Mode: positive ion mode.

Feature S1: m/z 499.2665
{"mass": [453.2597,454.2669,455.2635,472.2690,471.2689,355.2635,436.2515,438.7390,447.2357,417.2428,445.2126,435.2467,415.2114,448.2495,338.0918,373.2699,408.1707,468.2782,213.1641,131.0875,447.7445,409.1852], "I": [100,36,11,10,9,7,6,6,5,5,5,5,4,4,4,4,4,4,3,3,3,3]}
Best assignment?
Tentative composition C27H40NaO7+. A better scan would help confirm this. Elutes at 295 s.
Fragment ions: 355.2635: C24H35O2+; 453.2597: C26H38NaO5+ (loss of CH2O2); 454.2669: C26H39NaO5+•; 471.2689: C26H40NaO6+ (loss of CO)

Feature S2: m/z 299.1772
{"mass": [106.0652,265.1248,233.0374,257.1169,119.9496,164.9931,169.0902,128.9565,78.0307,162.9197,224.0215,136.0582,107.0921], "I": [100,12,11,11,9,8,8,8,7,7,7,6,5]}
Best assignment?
Tentative composition C18H23N2O2+. A better scan would help confirm this. Elutes at 325 s.
Fragment ions: 106.0652: C7H8N+

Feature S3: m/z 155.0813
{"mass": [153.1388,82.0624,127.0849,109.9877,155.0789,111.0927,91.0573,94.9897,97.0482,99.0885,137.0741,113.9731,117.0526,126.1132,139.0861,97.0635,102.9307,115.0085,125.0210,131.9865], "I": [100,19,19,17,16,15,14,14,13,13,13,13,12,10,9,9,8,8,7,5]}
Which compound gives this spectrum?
Likely formula C7H10N2O2 ([M+H]+, ion C7H11N2O2+). Some main peaks are unassigned, so the spectrum may be mixed. Elutes at 303 s.

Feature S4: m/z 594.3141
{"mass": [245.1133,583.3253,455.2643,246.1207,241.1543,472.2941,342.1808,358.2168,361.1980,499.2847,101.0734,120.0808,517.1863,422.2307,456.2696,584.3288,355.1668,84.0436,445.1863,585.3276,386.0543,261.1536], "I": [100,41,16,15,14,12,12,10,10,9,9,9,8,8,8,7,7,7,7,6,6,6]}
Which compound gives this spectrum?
Small ions: 120.0808 C8H10N+, 84.0436 C4H6NO+. Elutes at 206 s.

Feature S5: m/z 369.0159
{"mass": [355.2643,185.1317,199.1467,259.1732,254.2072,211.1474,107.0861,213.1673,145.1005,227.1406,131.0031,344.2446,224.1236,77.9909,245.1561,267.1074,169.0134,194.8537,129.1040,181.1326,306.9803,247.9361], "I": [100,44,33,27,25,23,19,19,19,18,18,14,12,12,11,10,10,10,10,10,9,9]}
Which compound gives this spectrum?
Small ions: 145.1005 C11H13+, 107.0861 C8H11+. Elutes at 299 s.

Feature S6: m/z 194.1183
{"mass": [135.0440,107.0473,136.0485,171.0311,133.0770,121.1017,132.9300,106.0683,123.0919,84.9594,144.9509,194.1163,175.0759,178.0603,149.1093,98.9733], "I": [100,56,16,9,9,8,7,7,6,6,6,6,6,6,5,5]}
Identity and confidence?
Composition C11H16NO2+; not identified further. A better scan would help confirm this. Elutes at 284 s.
Fragment ions: 121.1017: C9H13+ (loss of C2H3NO2); 135.0440: C8H7O2+ (loss of C3H9N); 194.1163: C11H16NO2+ (precursor)

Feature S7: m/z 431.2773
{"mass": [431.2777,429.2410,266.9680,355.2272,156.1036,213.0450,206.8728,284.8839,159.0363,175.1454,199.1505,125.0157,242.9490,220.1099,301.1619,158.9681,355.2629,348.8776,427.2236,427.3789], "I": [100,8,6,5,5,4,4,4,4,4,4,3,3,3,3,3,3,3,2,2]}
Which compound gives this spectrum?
Tentative composition C24H40NaO5+. A better scan would help confirm this. Elutes at 287 s.

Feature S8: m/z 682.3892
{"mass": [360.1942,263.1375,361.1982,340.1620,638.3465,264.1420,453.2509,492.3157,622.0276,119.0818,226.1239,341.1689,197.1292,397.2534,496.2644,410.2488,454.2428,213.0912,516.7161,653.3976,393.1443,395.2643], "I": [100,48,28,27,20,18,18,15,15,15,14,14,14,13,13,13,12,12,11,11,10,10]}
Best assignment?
Not annotated. Elutes at 207 s.

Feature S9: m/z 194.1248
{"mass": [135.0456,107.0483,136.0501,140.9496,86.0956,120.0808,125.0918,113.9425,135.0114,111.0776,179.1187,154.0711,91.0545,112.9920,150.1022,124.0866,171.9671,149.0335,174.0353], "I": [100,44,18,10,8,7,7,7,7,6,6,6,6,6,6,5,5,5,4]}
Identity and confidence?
Small ions: 86.0956 C5H12N+. Elutes at 276 s.

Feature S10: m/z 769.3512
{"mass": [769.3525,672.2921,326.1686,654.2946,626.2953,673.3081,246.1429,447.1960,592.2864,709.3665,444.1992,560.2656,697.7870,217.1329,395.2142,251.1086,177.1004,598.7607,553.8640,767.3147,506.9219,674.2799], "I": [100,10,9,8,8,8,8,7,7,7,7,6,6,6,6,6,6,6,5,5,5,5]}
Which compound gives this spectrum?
Likely formula C39H50N6O9 ([M+Na]+, ion C39H50N6NaO9+). Another ion of the same compound would help confirm this. Elutes at 208 s.
Fragment ions: 177.1004: C8H14N2NaO+; 217.1329: C13H17N2O+; 246.1429: C8H21N3NaO4+; 654.2946: C36H40N5O7+; 769.3525: C39H50N6NaO9+ (precursor)

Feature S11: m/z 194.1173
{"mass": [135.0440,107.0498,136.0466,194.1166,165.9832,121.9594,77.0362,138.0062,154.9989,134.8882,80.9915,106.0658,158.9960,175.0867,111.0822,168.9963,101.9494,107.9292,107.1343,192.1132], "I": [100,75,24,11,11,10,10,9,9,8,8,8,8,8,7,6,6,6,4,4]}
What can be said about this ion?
Composition C11H16NO2+; not identified further. A better scan would help confirm this. Elutes at 230 s.
Fragment ions: 106.0658: C7H8N+ (loss of C4H8O2); 107.0498: C7H7O+ (loss of C4H9NO); 135.0440: C8H7O2+ (loss of C3H9N)

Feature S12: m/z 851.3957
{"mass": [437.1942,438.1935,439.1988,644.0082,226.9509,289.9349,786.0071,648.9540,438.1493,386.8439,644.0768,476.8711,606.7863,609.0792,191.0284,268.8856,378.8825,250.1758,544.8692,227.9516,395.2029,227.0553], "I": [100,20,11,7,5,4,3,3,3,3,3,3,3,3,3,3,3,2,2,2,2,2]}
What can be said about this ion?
Tentative composition C48H60NaO12+. A better scan would help confirm this. Elutes at 329 s.
Fragment ions: 438.1935: C31H27NaO+•

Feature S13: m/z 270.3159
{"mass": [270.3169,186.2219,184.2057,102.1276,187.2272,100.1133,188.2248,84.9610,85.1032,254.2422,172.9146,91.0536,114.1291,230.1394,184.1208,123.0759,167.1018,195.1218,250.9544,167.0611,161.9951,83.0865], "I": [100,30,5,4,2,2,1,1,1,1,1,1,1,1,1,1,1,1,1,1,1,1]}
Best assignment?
Composition C18H40N+; not identified further. A better scan would help confirm this. Elutes at 323 s.
Fragment ions: 102.1276: C6H16N+; 184.2057: C12H26N+ (loss of C6H14); 186.2219: C12H28N+ (loss of C6H12); 270.3169: C18H40N+ (precursor)

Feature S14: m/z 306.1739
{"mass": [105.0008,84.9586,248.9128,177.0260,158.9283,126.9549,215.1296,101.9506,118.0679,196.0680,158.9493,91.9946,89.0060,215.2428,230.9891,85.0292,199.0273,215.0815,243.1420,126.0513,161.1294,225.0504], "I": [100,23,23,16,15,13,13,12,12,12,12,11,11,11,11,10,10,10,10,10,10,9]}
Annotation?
Tentative composition C14H28NO4S+. A better scan would help confirm this. Some main peaks are unassigned, so the spectrum may be mixed. Elutes at 232 s.

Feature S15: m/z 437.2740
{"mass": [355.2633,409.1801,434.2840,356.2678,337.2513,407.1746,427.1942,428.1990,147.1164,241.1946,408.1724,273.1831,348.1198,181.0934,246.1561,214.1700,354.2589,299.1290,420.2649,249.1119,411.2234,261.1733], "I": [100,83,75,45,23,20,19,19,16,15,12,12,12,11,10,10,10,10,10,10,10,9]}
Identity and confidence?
Tentative composition C25H41O4S+. A better scan would help confirm this. Some main peaks are unassigned, so the spectrum may be mixed. Elutes at 293 s.

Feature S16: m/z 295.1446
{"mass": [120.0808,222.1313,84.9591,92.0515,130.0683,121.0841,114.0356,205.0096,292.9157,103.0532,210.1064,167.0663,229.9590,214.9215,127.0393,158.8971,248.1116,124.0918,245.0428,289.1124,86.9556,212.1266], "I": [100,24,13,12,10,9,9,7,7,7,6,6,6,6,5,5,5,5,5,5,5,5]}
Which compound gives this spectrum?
Tentative composition C18H19N2O2+. Elutes at 208 s.
Fragment ions: 120.0808: C8H10N+

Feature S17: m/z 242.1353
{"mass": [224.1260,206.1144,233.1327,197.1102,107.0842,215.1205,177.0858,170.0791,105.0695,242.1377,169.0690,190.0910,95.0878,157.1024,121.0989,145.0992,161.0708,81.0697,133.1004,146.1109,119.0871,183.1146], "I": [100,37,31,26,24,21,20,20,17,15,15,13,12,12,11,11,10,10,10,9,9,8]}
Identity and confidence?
Losses from the precursor: 2 H2O to 206.1144. Elutes at 294 s.

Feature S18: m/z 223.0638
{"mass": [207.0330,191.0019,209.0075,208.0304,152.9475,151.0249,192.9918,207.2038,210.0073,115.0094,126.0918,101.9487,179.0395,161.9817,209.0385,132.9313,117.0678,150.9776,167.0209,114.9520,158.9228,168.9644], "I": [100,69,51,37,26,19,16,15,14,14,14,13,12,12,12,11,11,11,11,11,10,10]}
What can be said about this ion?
Tentative composition C9H19S3+. A better scan would help confirm this. Some main peaks are unassigned, so the spectrum may be mixed. Elutes at 269 s.

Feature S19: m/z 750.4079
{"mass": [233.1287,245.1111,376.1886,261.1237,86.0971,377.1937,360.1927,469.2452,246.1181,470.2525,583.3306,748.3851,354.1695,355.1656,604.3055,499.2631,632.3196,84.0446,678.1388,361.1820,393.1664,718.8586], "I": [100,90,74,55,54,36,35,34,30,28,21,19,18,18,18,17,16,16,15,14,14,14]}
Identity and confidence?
Small ions: 86.0971 C5H12N+, 84.0446 C4H6NO+. Possible markers: 86.0971 (leucine or isoleucine immonium), 84.0446 (glutamate or glutamine fragment). Elutes at 207 s.

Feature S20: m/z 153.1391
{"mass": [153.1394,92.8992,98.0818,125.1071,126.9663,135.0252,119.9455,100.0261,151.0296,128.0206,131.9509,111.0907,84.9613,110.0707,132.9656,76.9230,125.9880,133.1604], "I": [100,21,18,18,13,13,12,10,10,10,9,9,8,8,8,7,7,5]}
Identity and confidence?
Composition C9H17N2+; not identified further. A better scan would help confirm this. Elutes at 308 s.

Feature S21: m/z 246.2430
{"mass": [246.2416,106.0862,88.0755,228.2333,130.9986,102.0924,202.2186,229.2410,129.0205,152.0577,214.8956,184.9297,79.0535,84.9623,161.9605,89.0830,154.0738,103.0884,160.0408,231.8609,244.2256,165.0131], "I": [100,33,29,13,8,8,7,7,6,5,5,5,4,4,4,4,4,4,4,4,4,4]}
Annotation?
Likely formula C14H31NO2 ([M+H]+, ion C14H32NO2+). Elutes at 218 s.
Possible structures (probability): 2-[decyl(2-hydroxyethyl)amino]ethanol, CCCCCCCCCCN(CCO)CCO as [M+H]+: 0.39; Myristic acid, CCCCCCCCCCCCCC(=O)O as [M+NH4]+: 0.17; not listed: 0.44
Fragment ions: 79.0535: C6H7+; 88.0755: C4H10NO+; 106.0862: C4H12NO2+; 228.2333: C14H30NO+ (loss of H2O); 246.2416: C14H32NO2+ (precursor)

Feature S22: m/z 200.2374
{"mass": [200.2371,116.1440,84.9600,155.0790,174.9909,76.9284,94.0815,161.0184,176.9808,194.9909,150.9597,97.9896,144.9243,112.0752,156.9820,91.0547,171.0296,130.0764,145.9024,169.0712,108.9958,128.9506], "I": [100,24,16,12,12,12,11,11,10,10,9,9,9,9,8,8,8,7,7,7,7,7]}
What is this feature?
Composition C13H30N+; not identified further. Elutes at 229 s.

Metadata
Source given for the study: multiple bacteria species
Instrument: maXis
Study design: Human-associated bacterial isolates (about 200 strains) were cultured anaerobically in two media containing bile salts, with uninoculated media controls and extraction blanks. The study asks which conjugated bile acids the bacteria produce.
Sample: extract: methanol; time: 72 h anaerobic incubation; medium: reinforced clostridial medium with bile salts; strain: Porphyromonas sp. KLE1280; material: bacterial culture; method: polar C18 reverse phase, positive ESI, maXis Q-ToF
Study: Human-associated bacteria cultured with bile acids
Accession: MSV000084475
